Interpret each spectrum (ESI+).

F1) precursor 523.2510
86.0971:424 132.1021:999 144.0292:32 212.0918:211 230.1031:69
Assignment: Small ions: 132.1021 C6H14NO2+, 86.0971 C5H12N+. Candidate ion formulas, none certain: C22H39N2O12+ (75% of fragment height). RT = 137 s

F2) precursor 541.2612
77.0909:22 86.0971:113[C5H12N+] 88.9043:29 132.1022:270[C6H14NO2+] 136.9025:25 144.0298:47[C5H6NO4+] 156.9584:23 184.0979:29 212.0919:254[C10H14NO4+] 222.2496:28 230.1025:999[C10H16NO5+] 248.1127:32 284.8851:27 474.3798:31
Assignment: Ion formula probably C22H41N2O13+. (p = 0.59). RT = 137 s.
Structure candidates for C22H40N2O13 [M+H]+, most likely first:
COC1OC(C)C(NC(=O)C(O)CCO)C(O)C1OC1OC(C)C(NC(=O)C(O)CCO)C(O)C1OC, p=0.44
not listed, p=0.56

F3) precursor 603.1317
55.9941:14 123.9014:19 203.9433:15 239.8295:16 321.0363:26[C16H10NaO6+] 351.0481:61[C17H12NaO7+] 381.0588:63[C18H14NaO8+] 435.0685:67[C21H16NaO9+] 453.0794:487[C21H18NaO10+] 471.0901:628[C21H20NaO11+] 483.0909:56 568.8495:20 585.1244:22 603.1322:999[precursor]
Assignment: Tentatively O=c1cc(-c2ccc(O)c(O)c2)oc2cc(O)c(C3OC(CO)C(O)C(O)C3OC3OCC(O)C(O)C3O)c(O)c12 or a related isomer (C26H28O15, [M+Na]+). Likely class: Flavonoids. (p = 0.52). RT = 222 s

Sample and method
Sample origin: Phlox paniculata
MS platform: Orbitrap Fusion
Setting: botanical garden, adult live plants
Material: leaf
Study: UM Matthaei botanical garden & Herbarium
Tags: Plant peptides
